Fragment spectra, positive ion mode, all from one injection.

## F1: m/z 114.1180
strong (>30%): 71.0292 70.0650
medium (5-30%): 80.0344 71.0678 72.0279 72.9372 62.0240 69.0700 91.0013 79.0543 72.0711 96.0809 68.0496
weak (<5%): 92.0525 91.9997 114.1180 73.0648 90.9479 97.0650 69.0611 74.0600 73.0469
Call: No confident formula. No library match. The spectrum may be mixed. Elutes at 477 s. Collision energy 40.

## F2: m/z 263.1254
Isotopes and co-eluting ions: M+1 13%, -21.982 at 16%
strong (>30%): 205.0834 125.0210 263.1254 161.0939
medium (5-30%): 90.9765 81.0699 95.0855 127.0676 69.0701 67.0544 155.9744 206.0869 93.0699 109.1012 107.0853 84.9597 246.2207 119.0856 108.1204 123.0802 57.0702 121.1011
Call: Tentative composition C13H20NaO4+. Elutes at 478 s. Collision energy 40.
Assigned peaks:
- m/z 263.1254 precursor
- m/z 205.0834 C10H14NaO3+ (C3H6O lost)
- m/z 161.0939 C9H14NaO+ (C4H6O3 lost)
- m/z 125.0210 C4H6NaO3+ (C9H14O lost)
- m/z 123.0802 C8H11O+ (C5H9NaO3 lost)
- m/z 121.1011 C9H13+ (C4H7NaO4 lost)
- m/z 119.0856 C9H11+ (C4H9NaO4 lost)
- m/z 109.1012 C8H13+ (C5H7NaO4 lost)
- m/z 107.0853 C8H11+ (C5H9NaO4 lost)
- m/z 95.0855 C7H11+ (C6H9NaO4 lost)
- m/z 93.0699 C7H9+ (C6H11NaO4 lost)
- m/z 81.0699 C6H9+ (C7H11NaO4 lost)
- m/z 69.0701 C5H9+ (C8H11NaO4 lost)
- m/z 67.0544 C5H7+ (C8H13NaO4 lost)
- m/z 57.0702 C4H9+

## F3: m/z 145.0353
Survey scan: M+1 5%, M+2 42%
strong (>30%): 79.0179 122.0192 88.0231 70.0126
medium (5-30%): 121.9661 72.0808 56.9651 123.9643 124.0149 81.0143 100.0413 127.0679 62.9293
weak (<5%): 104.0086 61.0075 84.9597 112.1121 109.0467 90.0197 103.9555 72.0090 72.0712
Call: Low-mass fragments fit 79.0179 C5H3O+. No confident formula. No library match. Elutes at 477 s. Collision energy 40.

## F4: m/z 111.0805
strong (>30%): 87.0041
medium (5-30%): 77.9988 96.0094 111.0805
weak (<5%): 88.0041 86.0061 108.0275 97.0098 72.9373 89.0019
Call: Tentative composition C7H11O+. May be an in-source fragment. Much of the strong signal is not assigned to this ion. The spectrum may be mixed. Elutes at 479 s. Collision energy 40.

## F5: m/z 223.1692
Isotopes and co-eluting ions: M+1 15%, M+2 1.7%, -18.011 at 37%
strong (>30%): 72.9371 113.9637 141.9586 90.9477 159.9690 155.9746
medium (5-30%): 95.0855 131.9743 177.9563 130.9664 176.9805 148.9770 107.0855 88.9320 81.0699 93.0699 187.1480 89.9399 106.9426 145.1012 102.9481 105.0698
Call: Tentative composition C14H23O2+. The call may need more than this one scan. Much of the strong signal is not assigned to this ion. Elutes at 481 s. Collision energy 40.

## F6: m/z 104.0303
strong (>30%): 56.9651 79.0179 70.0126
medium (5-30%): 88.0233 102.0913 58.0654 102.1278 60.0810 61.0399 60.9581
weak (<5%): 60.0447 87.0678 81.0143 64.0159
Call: No confident formula. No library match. The spectrum may be mixed. Elutes at 483 s. Collision energy 40.

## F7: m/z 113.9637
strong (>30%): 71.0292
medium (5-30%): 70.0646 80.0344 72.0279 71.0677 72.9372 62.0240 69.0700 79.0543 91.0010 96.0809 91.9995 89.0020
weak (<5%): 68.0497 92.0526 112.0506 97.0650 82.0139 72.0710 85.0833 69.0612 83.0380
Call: No confident formula. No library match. The spectrum may be mixed. Elutes at 476 s. Collision energy 40.

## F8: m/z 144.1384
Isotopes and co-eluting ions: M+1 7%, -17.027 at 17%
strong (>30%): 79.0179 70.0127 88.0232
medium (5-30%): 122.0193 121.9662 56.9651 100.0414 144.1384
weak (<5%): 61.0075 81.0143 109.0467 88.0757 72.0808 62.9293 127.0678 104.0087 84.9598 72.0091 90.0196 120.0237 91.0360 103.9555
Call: Tentative composition C8H18NO+. Much of the strong signal is not assigned to this ion. Elutes at 482 s. Collision energy 40.

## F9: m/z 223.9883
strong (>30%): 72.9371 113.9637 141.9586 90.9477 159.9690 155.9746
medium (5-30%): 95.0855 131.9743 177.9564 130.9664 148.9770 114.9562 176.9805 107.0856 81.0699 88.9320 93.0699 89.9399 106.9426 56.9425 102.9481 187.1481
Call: Reads as inorganic or metal-containing ion. The spectrum may be mixed. Elutes at 481 s. Collision energy 40.

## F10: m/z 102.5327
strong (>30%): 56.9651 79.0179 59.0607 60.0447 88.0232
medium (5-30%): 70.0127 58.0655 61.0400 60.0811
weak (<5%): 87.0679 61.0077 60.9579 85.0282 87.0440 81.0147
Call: No confident formula. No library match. The spectrum may be mixed. Elutes at 482 s. Collision energy 40.

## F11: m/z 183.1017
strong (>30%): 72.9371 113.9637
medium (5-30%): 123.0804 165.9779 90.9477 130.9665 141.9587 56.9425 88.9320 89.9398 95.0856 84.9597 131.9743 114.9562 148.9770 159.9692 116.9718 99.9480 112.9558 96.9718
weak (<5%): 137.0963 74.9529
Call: Tentative composition C10H15O3+. The call may need more than this one scan. Much of the strong signal is not assigned to this ion. The spectrum may be mixed. Elutes at 477 s. Collision energy 40.

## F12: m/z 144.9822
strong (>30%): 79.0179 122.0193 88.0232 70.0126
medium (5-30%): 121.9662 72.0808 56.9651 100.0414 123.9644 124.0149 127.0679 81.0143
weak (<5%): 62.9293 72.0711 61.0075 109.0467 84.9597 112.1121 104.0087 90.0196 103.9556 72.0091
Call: No confident formula. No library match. The spectrum may be mixed. Elutes at 476 s. Collision energy 40.

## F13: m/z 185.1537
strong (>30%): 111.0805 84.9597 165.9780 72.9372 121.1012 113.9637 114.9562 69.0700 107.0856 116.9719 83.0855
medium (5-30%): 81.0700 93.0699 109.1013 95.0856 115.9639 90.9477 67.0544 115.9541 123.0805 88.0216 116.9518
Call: Low-mass fragments fit 111.0805 C7H11O+, 109.1013 C8H13+, 95.0856 C7H11+, 83.0855 C6H11+, 81.0700 C6H9+, 69.0700 C5H9+, 67.0544 C5H7+. No confident formula. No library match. The spectrum may be mixed. Elutes at 480 s. Collision energy 40.

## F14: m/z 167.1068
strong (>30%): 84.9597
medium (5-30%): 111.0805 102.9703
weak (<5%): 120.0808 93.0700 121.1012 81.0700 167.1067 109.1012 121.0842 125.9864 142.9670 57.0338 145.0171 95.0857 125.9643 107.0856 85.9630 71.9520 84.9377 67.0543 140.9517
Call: Tentative composition C10H15O2+. Another ion of the same compound would help confirm this. Much of the strong signal is not assigned to this ion. The spectrum may be mixed. Elutes at 479 s. Collision energy 40.

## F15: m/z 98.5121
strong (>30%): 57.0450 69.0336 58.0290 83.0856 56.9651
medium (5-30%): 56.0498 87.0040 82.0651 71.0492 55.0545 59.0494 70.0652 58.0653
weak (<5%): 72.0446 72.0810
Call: No confident formula. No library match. Elutes at 477 s. Collision energy 40.

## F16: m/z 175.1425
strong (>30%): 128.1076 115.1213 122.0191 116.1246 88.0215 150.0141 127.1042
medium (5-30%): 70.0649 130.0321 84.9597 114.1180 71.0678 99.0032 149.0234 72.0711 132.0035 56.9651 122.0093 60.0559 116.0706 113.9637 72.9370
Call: Mass differences fit C2H4O2 to 115.1213. Low-mass fragments fit 116.0706 C5H10NO2+, 70.0649 C4H8N+. No confident formula. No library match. The spectrum may be mixed. Elutes at 477 s. Collision energy 40.

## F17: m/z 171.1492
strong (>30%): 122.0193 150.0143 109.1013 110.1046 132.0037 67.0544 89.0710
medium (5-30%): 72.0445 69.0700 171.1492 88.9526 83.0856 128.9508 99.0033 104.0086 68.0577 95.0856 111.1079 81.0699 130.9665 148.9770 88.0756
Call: C9H19N2O+; most likely C9H18N2O as [M+H]+. No structure assigned. Much of the strong signal is not assigned to this ion. The spectrum may be mixed. Elutes at 477 s. Collision energy 40.

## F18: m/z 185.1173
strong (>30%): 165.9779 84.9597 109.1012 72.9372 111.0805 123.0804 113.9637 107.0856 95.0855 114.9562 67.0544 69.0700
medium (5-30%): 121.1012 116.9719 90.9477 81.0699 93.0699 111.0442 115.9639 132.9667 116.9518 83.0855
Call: Tentative composition C10H17O3+. Much of the strong signal is not assigned to this ion. The spectrum may be mixed. Elutes at 478 s. Collision energy 40.

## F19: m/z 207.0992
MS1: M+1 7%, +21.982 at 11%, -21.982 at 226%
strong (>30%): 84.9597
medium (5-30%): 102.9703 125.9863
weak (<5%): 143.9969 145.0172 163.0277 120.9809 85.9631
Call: Tentative composition C10H16NaO3+. Another ion of the same compound would help confirm this. Much of the strong signal is not assigned to this ion. Elutes at 480 s. Collision energy 40.

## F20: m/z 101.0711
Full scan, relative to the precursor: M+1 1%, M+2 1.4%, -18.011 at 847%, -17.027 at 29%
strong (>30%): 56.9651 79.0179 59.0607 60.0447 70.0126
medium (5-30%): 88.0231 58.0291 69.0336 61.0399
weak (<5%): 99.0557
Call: Tentative composition C4H9N2O+. The call may need more than this one scan. Elutes at 476 s. Collision energy 40.

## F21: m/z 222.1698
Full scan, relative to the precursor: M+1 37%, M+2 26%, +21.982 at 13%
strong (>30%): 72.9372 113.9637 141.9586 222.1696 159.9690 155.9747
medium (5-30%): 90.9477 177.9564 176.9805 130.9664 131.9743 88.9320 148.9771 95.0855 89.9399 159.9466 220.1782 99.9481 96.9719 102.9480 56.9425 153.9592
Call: No confident formula. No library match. Elutes at 483 s. Collision energy 40.

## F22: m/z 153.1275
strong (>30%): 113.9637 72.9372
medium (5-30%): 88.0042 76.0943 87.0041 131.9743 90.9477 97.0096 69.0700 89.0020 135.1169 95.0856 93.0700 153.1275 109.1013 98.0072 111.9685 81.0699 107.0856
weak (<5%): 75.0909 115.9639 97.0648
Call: Tentative composition C10H17O+. Much of the strong signal is not assigned to this ion. The spectrum may be mixed. Elutes at 479 s. Collision energy 40.

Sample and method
Organism: Caenorhabditis elegans
This injection: extract: Unfractionated; method: positive mode; treatment: heat shock
Dataset: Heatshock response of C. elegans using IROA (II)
